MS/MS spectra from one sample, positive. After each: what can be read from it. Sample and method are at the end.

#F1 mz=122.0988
77.039 20 C6H5+
79.054 47 C6H7+
80.050 5 C5H6N+
81.068 3
91.043 6
92.049 12 C6H6N+
95.048 4
96.045 4
105.046 16
106.065 100 C7H8N+
107.071 31
108.076 4
120.080 47
122.096 48 precursor
Likely formula C8H11N ([M+H]+, ion C8H12N+). Confidence 0.88. Eluted at 13.2 min.
Structure candidates for C8H11N [M+H]+, most likely first: 2,4,6-Trimethylpyridine, Cc1cc(C)nc(C)c1: 25% | 2,4-Dimethylaniline, Cc1ccc(N)c(C)c1: 7% | N,N-Dimethylaniline, CN(C)c1ccccc1: 4% | other: 64%

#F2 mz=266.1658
91.054 3
93.069 4 C7H9+
95.050 2
102.046 3
103.054 29 C8H7+
104.058 3
110.071 2
120.081 100 C8H10N+
121.083 10
Tentative composition C17H20N3+. Confidence 0.82. Eluted at 2.8 min.

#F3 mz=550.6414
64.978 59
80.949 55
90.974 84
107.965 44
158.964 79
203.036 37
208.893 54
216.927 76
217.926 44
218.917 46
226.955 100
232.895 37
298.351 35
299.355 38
Reads as inorganic or metal-containing ion. A better scan would help confirm this. Confidence 0.73. Eluted at 13.0 min.

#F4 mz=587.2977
87.044 14 C4H7O2+
89.060 28
133.086 20
177.111 14
343.165 23
346.192 12
360.208 15
390.182 14
404.194 22 C24H26N3O3+
419.219 22
462.202 100
463.207 85 C28H31O6+
464.215 49
465.218 12
Tentative composition C33H39N4O6+. Class: Tetrapyrroles and derivatives. Confidence 0.74. Eluted at 4.9 min.
Structure candidates for C33H38N4O6 [M+H]+, most likely first: C=CC1=C(C)C(=O)NC1=CC1=NC(=Cc2[nH]c(CC3NC(=O)C(CC)=C3C)c(C)c2CCC(=O)O)C(CCC(=O)O)=C1C (in silico): 10% | other: 90%

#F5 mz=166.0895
77.039 32 C6H5+
79.054 9 C6H7+
91.054 26 C7H7+
93.070 6 C7H9+
95.049 10 C6H7O+
102.046 6
103.054 100 C8H7+
104.058 10
105.045 9
118.065 4 C8H8N+
119.072 4
120.080 41 C8H10N+
121.084 4
Tentatively Phenylalanine, NC(Cc1ccccc1)C(=O)O or a related isomer (C9H11NO2, [M+H]+). Confidence 0.54. Eluted at 1.0 min.
Structure candidates for C9H11NO2 [M+H]+, most likely first: Phenylalanine, NC(Cc1ccccc1)C(=O)O: 36% | other: 64%

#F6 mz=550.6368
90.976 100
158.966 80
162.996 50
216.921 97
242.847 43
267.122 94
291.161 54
Reads as inorganic or metal-containing ion. Confidence 0.80. Eluted at 11.6 min.

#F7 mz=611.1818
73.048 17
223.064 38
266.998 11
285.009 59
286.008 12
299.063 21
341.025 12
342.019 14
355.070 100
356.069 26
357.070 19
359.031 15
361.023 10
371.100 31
Reads as siloxane background ion. Confidence 0.95. Eluted at 9.5 min.

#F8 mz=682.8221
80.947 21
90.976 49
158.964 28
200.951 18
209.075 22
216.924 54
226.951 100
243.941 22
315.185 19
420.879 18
Reads as inorganic or metal-containing ion. Confidence 0.80. Eluted at 12.7 min.

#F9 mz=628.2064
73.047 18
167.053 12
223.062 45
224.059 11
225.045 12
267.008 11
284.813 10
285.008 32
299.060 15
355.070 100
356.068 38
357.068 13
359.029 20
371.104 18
Reads as siloxane background ion. A better scan would help confirm this. Confidence 0.86. Eluted at 9.5 min.

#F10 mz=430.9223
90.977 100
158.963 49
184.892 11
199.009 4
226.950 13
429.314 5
Reads as inorganic or metal-containing ion. Confidence 0.80. Eluted at 13.1 min.

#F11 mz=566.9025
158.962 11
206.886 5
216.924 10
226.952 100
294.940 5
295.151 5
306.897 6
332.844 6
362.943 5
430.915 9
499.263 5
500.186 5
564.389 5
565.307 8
Reads as inorganic or metal-containing ion. A better scan would help confirm this. Confidence 0.57. Eluted at 12.5 min.

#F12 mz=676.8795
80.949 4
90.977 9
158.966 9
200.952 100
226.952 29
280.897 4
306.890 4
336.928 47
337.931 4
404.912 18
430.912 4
Reads as inorganic or metal-containing ion. Confidence 0.80. Eluted at 13.2 min.

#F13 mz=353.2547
143.085 100 C11H11+
145.101 82 C11H13+
157.101 76 C12H13+
169.101 46 C13H13+
170.108 41
171.117 40 C13H15+
183.117 70 C14H15+
185.132 48 C14H17+
196.125 50
197.131 38 C15H17+
209.132 49 C16H17+
225.164 38 C17H21+
235.148 63 C18H19+
297.185 41 C20H25O2+
Tentative composition C24H33O2+. Confidence 0.79. Eluted at 5.1 min.

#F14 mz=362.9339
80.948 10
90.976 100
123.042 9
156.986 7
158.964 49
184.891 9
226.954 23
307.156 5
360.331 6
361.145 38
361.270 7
Reads as inorganic or metal-containing ion. Confidence 0.80. Eluted at 12.2 min.

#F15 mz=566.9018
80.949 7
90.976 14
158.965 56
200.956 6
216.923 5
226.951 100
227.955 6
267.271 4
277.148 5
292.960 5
Reads as inorganic or metal-containing ion. Confidence 0.80. Eluted at 13.1 min.

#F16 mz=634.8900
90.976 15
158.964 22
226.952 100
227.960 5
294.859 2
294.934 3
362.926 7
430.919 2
Reads as inorganic or metal-containing ion. Confidence 0.80. Eluted at 13.1 min.

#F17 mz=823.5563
357.278 37 C24H37O2+
358.278 11
415.275 16
431.249 52 C24H40KO4+
432.248 18
433.251 13
437.270 17 C28H37O4+
449.256 36
467.269 28 C24H44KO6+
627.391 100
627.894 67
628.402 39
628.898 14
757.513 18 C47H74KO5+
Tentative composition C48H80KO8+. This ion alone may not settle the call. Confidence 0.53. Eluted at 6.3 min.

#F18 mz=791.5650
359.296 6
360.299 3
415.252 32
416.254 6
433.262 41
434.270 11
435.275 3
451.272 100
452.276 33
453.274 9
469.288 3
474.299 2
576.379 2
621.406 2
Tentative composition C48H80KO6+. This ion alone may not settle the call. Much of the strong signal is not assigned to this ion. Eluted at 7.3 min.

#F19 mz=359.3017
81.070 51 C6H9+
93.069 84 C7H9+
95.085 68 C7H11+
105.070 25 C8H9+
107.086 97 C8H11+
109.101 49 C8H13+
119.085 34 C9H11+
121.101 74 C9H13+
123.117 22 C9H15+
133.100 31 C10H13+
135.118 100 C10H15+
147.116 24 C11H15+
149.133 50 C11H17+
163.147 28 C12H19+
Tentative composition C24H39O2+. Confidence 0.80. Eluted at 7.3 min.

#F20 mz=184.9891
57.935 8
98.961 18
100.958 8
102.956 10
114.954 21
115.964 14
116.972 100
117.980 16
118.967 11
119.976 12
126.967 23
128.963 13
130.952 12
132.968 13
Reads as inorganic or metal-containing ion. Confidence 0.80. Eluted at 10.9 min.

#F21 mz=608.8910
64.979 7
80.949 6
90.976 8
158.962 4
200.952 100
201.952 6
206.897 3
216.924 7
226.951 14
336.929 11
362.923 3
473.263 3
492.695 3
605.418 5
Reads as inorganic or metal-containing ion. Confidence 0.80. Eluted at 13.1 min.

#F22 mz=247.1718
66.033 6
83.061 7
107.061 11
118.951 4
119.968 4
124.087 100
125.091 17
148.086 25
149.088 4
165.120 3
Tentative composition C16H23O2+. Confidence 0.54. Eluted at 10.9 min.

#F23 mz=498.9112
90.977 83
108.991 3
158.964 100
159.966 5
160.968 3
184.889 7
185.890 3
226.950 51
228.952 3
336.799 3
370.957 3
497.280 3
Reads as inorganic or metal-containing ion. Confidence 0.80. Eluted at 13.1 min.

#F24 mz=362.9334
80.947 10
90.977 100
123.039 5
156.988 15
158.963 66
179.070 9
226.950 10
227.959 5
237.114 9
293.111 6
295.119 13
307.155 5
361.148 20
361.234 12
Reads as inorganic or metal-containing ion. Confidence 0.80. Eluted at 12.7 min.

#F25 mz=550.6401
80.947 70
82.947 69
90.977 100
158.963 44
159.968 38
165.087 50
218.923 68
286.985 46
Reads as inorganic or metal-containing ion. A better scan would help confirm this. Confidence 0.74. Eluted at 12.1 min.

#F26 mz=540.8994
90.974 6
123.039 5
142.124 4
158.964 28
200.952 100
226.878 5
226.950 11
Reads as inorganic or metal-containing ion. Confidence 0.80. Eluted at 13.1 min.

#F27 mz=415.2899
81.069 26 C6H9+
93.069 37 C7H9+
107.085 32 C8H11+
109.102 28 C8H13+
119.085 25 C9H11+
133.100 48 C10H13+
135.115 35 C10H15+
173.134 27
195.142 24
357.280 100 C24H37O2+
358.284 33
395.225 69
396.231 38
413.236 84
Tentative composition C26H39O4+. May be an in-source fragment. Confidence 0.66. Eluted at 6.2 min.

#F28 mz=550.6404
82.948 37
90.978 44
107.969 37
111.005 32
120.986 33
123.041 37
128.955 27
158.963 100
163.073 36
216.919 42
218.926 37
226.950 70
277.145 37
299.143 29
Reads as inorganic or metal-containing ion. A better scan would help confirm this. Confidence 0.71. Eluted at 12.7 min.

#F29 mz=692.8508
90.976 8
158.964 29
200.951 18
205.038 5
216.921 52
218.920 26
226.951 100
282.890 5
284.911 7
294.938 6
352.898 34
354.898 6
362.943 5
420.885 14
Reads as inorganic or metal-containing ion. Confidence 0.80. Eluted at 13.1 min.

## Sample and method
Organism: Homo sapiens
Acquired on: maXis
Preparation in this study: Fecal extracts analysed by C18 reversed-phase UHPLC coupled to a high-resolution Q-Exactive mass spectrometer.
Clinical group: Crohn's disease
Material: feces
Data set: IBD Severity Part 2 Human Samples
Keywords: Human, IBD, Fecal, Serum
Repository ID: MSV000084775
